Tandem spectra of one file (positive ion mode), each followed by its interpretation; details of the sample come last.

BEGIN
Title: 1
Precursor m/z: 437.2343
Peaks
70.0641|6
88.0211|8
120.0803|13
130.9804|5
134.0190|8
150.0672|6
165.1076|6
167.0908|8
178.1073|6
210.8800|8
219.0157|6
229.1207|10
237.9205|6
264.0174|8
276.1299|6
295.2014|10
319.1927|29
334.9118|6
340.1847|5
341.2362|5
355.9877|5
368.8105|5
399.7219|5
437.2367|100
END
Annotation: Fragments with one fitting formula: 120.0803 C8H10N+, 70.0641 C4H8N+. Eluted at 154 s.

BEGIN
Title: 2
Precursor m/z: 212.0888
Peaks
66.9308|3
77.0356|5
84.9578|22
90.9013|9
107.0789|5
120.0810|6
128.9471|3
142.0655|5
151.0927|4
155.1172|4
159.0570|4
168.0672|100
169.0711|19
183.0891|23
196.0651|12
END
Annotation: Ion C13H11N2O+, likely [M+H]+ of C13H10N2O; structure open. What was isolated is the M+1 isotope of that ion. Eluted at 117 s.

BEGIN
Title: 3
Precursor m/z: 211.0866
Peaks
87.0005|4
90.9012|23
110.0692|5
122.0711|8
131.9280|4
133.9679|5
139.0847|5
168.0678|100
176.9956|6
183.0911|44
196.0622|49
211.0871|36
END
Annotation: [M+H]+ of C13H10N2O, probably Pyocyanin, C[n+]1c2ccccc2nc2c([O-])cccc21. Likely class: Diazanaphthalenes. Eluted at 115 s.
Possible structures for C13H10N2O [M+H]+ (probability): Pyocyanin, C[n+]1c2ccccc2nc2c([O-])cccc21 (0.86) | something else (0.14)
Peaks: m/z 211.0871 C13H11N2O+ (precursor) | m/z 196.0622 C12H8N2O+• | m/z 183.0911 C12H11N2+ loss of CO | m/z 168.0678 C11H8N2+•

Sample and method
Sample origin: Pseudomonas aeruginosa
MS platform: impact
Study design: Pseudomonas aeruginosa PAO1 was grown statically for 72 h in synthetic cystic fibrosis sputum medium (SCFM1) with or without 0.5% porcine gastric mucin. The study asks how mucin changes secondary metabolite production, including siderophores. Uninoculated medium controls and standard mixes were also run.
Strain: PAO1
Time: 72 h
Medium: SCFM1 with 0.5% porcine gastric mucin
Data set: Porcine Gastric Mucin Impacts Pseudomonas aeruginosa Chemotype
